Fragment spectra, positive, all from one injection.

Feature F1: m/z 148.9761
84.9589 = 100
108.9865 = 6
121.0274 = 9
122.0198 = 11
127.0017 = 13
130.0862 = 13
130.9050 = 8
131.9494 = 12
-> Probably not a sample metabolite as such: iron adduct ion, FeC2H7NO3+. This scan alone may not settle the call. RT = 43 s

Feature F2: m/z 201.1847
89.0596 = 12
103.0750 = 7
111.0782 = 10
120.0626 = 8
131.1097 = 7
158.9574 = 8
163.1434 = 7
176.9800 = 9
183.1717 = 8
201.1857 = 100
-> Ion C12H25O2+, likely [M+H]+ of C12H24O2; structure open. RT = 305 s

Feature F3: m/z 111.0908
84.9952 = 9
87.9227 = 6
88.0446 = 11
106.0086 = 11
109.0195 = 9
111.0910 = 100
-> Best ion formula, uncertain: C6H11N2+. This scan alone may not settle the call. RT = 835 s

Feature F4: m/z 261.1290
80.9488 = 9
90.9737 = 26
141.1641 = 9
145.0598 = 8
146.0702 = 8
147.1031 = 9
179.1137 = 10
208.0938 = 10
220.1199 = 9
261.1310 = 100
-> No annotation. RT = 876 s

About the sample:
Instrument: maXis
Run type: pooled QC
Data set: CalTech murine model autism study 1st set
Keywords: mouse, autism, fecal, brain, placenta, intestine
